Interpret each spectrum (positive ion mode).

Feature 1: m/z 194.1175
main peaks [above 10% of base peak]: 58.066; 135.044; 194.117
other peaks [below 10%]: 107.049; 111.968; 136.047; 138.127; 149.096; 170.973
Tentatively (4-carboxyphenyl)methyl-trimethylazanium, C[N+](C)(C)Cc1ccc(C(=O)O)cc1 (C11H16NO2, [M]+). (p = 0.57). It comes off at 176 s.
Assigned peaks: 194.117 C11H16NO2+ (precursor); 135.044 C8H7O2+ (C3H9N lost); 107.049 C7H7O+ (C4H9NO lost); 58.066 C3H8N+ (C8H8O2 lost)
Possible structures for C11H16NO2 [M]+ (probability): (4-carboxyphenyl)methyl-trimethylazanium, C[N+](C)(C)Cc1ccc(C(=O)O)cc1: 0.57; (3-carboxyphenyl)methyl-trimethylazanium, C[N+](C)(C)Cc1cccc(C(=O)O)c1: 0.06; not listed: 0.37

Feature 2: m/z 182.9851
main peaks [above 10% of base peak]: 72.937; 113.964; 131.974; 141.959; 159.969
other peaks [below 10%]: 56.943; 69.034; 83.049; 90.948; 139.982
Likely inorganic or metal-containing ion. (p = 0.80). It comes off at 179 s.

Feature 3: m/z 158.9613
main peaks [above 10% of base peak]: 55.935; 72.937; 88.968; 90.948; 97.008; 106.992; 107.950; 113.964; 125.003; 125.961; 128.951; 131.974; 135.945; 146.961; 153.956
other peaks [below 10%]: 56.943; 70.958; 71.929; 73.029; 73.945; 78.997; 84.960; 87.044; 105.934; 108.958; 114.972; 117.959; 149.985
Likely inorganic or metal-containing ion. (p = 0.80). It comes off at 186 s.

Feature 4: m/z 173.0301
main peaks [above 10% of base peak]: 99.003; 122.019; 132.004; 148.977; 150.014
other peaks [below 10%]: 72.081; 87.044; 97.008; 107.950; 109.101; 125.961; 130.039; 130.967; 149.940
Likely inorganic or metal-containing ion. This scan alone may not settle the call. (p = 0.78). It comes off at 189 s.

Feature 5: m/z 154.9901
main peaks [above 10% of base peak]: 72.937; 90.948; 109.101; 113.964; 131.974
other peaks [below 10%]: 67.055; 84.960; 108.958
Likely inorganic or metal-containing ion. (p = 0.80). It comes off at 190 s.

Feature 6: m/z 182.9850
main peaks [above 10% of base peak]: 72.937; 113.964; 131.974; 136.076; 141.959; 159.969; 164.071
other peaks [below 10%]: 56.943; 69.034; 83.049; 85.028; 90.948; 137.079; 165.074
Likely inorganic or metal-containing ion. (p = 0.80). It comes off at 190 s.

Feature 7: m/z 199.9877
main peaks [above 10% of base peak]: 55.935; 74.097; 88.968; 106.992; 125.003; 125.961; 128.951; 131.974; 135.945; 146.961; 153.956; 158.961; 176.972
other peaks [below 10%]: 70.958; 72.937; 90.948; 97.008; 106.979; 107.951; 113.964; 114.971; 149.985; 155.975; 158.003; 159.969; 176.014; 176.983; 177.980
Likely inorganic or metal-containing ion. (p = 0.80). It comes off at 192 s.

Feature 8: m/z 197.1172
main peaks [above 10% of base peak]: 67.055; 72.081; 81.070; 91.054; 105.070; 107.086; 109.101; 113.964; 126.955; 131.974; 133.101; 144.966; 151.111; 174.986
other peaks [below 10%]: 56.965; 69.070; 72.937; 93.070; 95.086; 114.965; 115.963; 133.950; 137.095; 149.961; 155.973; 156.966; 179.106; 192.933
C11H17O3+; most likely C11H16O3 as [M+H]+. No structure assigned. Some main peaks are unassigned, so the spectrum may be mixed. It comes off at 193 s.

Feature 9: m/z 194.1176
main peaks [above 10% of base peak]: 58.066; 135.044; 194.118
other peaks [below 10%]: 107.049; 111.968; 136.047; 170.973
Tentatively (4-carboxyphenyl)methyl-trimethylazanium, C[N+](C)(C)Cc1ccc(C(=O)O)cc1 (C11H16NO2, [M]+). (p = 0.58). It comes off at 200 s.
Assigned peaks: 194.118 C11H16NO2+ (precursor); 135.044 C8H7O2+ (C3H9N lost); 107.049 C7H7O+ (C4H9NO lost); 58.066 C3H8N+ (C8H8O2 lost)
Possible structures for C11H16NO2 [M]+ (probability): (4-carboxyphenyl)methyl-trimethylazanium, C[N+](C)(C)Cc1ccc(C(=O)O)cc1: 0.58; (3-carboxyphenyl)methyl-trimethylazanium, C[N+](C)(C)Cc1cccc(C(=O)O)c1: 0.06; not listed: 0.36

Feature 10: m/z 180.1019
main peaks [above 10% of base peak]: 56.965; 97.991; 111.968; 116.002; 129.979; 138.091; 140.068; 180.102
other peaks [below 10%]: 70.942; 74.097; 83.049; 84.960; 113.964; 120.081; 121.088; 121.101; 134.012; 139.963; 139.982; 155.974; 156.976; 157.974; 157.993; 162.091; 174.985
The ion is C10H14NO2+. This scan alone may not settle the call. Some main peaks are unassigned, so the spectrum may be mixed. It comes off at 200 s.

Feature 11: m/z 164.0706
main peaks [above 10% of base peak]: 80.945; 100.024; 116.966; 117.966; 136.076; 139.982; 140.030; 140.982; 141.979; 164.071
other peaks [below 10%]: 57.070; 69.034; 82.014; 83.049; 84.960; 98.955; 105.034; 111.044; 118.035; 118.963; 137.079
The ion is C9H10NO2+. This ion alone may not settle the call. Some main peaks are unassigned, so the spectrum may be mixed. It comes off at 201 s.

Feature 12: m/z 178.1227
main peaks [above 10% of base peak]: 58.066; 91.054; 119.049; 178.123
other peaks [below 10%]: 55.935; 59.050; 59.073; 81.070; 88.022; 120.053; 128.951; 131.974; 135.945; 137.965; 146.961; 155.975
Likely trimethyl(phenacyl)azanium, C[N+](C)(C)CC(=O)c1ccccc1 (C11H16NO, [M]+). This scan alone may not settle the call. (p = 0.72). It comes off at 202 s.
Assigned peaks: 178.123 C11H16NO+ (precursor); 119.049 C8H7O+ (piece *CC(=O)c1ccccc1); 91.054 C7H7+ (C4H9NO lost); 58.066 C3H8N+ dimethyliminium
Possible structures for C11H16NO [M]+ (probability): trimethyl(phenacyl)azanium, C[N+](C)(C)CC(=O)c1ccccc1: 0.72; not listed: 0.28

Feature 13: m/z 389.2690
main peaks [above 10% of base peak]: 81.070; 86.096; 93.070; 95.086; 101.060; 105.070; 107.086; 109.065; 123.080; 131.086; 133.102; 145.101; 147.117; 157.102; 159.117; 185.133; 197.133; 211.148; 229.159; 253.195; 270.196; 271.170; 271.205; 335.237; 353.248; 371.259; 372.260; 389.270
Precursor loses H2O to 371.259, 2 H2O to 353.248, 3 H2O to 335.237. Low-mass fragments fit 159.117 C12H15+, 157.102 C12H13+, 147.117 C11H15+, 145.101 C11H13+, 133.102 C10H13+, 131.086 C10H11+, 123.080 C8H11O+, 109.065 C7H9O+, 107.086 C8H11+, 105.070 C8H9+, 101.060 C5H9O2+, 95.086 C7H11+, 93.070 C7H9+, 86.096 C5H12N+, 81.070 C6H9+. It comes off at 202 s.

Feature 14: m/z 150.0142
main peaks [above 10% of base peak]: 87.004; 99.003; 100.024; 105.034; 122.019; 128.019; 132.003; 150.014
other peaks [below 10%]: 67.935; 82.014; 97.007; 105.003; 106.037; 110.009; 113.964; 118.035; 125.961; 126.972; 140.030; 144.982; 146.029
Reads as magnesium adduct ion (MgC4H7O3Na+). (p = 0.51). It comes off at 204 s.

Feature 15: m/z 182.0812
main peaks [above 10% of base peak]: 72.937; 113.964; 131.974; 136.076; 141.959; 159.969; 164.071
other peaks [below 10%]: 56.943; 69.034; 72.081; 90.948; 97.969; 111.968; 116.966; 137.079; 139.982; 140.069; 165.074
Ion formula probably C9H12NO3+. Some main peaks are unassigned, so the spectrum may be mixed. It comes off at 206 s.

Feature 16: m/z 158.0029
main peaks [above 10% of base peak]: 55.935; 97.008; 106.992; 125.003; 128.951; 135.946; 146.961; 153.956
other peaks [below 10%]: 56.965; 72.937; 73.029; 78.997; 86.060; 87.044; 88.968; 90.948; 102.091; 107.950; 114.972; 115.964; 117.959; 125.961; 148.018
Not annotated. It comes off at 207 s.

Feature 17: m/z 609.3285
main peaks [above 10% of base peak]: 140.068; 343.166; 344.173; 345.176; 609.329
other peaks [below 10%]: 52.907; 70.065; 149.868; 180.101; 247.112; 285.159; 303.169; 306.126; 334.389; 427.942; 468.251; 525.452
Ion formula probably C33H45N4O7+. (p = 0.79). It comes off at 207 s.
Assigned peaks: 609.329 C33H45N4O7+ (precursor); 344.173 C19H24N2O4+•; 343.166 C19H23N2O4+; 285.159 C17H21N2O2+; 140.068 C5H8N4O+•; 70.065 C4H8N+

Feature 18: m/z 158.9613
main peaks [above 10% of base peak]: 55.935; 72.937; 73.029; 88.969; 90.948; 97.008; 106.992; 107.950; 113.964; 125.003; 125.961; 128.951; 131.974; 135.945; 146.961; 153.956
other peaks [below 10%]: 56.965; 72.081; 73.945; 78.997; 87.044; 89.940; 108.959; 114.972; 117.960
Likely inorganic or metal-containing ion. (p = 0.80). It comes off at 210 s.

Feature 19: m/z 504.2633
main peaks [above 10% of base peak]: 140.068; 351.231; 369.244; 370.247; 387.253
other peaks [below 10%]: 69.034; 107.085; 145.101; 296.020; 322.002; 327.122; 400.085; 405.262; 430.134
Low-mass fragments fit 145.101 C11H13+, 107.085 C8H11+, 69.034 C4H5O+. It comes off at 210 s.

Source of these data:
Organism or sample type: Mus musculus
Mass spectrometer: Q Exactive
Study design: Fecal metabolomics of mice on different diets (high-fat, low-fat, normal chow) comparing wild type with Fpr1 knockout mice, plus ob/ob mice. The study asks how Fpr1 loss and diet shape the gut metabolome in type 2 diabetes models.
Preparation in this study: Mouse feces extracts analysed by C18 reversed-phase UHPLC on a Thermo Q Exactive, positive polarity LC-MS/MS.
Genotype: Fpr1 knockout
Medium: low-fat diet
Material: feces
Dataset: SEED - Fpr1
Accession: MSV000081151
